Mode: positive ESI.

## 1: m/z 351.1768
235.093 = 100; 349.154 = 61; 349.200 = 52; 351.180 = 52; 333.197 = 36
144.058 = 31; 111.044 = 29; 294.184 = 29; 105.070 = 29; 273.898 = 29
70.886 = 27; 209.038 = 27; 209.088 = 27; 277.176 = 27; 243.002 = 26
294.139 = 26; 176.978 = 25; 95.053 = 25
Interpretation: Tentative composition C17H28NaO6+. A better scan would help confirm this. Retention 3.6 min.

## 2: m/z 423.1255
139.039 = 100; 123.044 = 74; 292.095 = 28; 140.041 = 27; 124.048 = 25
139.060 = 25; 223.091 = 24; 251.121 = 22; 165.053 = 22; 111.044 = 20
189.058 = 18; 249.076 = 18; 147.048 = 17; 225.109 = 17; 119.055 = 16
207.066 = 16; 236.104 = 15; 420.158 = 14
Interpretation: The ion is C20H23O10+. A better scan would help confirm this. Much of the strong signal is not assigned to this ion. Retention 2.5 min.

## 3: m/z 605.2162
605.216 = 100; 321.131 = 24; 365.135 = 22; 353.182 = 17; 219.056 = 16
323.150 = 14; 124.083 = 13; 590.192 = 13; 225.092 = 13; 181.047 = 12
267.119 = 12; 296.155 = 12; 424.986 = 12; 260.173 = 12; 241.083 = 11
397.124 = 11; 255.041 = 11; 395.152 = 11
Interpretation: Tentative composition C28H38NaO13+. A better scan would help confirm this. Retention 2.9 min.
Peaks: 181.047 = C7H10NaO4+; 225.092 = C15H13O2+; 241.083 = C13H14NaO3+; 267.119 = C12H20NaO5+; 323.150 = C17H23O6+; 353.182 = C15H29O9+; 365.135 = C20H22NaO5+; 397.124 = C20H22NaO7+; 605.216 = C28H38NaO13+ precursor

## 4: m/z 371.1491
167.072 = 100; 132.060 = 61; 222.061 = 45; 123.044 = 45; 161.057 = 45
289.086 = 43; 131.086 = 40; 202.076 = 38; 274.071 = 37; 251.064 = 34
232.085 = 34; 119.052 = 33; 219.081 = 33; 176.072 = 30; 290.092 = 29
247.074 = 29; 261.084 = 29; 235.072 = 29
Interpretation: Fragments with one fitting formula: 131.086 C10H11+. Retention 3.6 min.

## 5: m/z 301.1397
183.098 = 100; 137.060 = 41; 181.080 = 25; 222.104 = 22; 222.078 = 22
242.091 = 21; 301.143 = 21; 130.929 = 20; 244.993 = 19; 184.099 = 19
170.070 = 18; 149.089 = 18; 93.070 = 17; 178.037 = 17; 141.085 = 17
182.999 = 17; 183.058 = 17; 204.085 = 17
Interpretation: Fragments with one fitting formula: 93.070 C7H9+. Retention 1.6 min.

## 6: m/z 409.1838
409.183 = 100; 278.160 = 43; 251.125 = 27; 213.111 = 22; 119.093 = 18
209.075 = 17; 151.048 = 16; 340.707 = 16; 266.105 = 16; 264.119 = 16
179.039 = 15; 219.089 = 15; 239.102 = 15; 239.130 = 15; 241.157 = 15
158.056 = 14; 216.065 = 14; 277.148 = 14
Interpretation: Tentative composition C19H30NaO8+. This ion alone may not settle the call. Much of the strong signal is not assigned to this ion. Retention 2.8 min.

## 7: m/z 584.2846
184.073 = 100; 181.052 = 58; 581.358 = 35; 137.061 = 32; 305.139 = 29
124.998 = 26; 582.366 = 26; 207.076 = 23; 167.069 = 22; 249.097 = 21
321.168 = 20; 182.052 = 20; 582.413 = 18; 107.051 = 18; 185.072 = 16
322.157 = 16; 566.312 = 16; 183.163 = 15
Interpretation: No annotation. Retention 3.7 min.

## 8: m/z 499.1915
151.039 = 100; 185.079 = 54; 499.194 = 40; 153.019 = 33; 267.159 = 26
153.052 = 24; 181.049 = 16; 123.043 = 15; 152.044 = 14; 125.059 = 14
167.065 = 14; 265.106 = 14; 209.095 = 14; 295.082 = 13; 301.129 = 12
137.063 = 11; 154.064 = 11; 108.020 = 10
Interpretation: Tentative composition C25H32NaO9+. This ion alone may not settle the call. Retention 3.1 min.
Peaks: 108.020 = C6H4O2+•; 123.043 = C7H7O2+; 125.059 = C7H9O2+; 151.039 = C8H7O3+; 153.019 = C7H5O4+; 153.052 = C6H10NaO3+; 181.049 = C9H9O4+; 185.079 = C7H14NaO4+; 209.095 = C15H13O+; 267.159 = C15H23O4+; 295.082 = C14H15O7+; 301.129 = C14H21O7+; 499.194 = C25H32NaO9+ precursor

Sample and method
Study organism: Homo sapiens
Instrument: maXis
Study design: Swab samples were collected from a laptop surface and analysed by LC-MS/MS to profile surface chemistry.
Preparation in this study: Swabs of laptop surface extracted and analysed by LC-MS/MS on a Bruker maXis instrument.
Material: laptop surface swab
Setting: laptop surface
Project: laptop v3
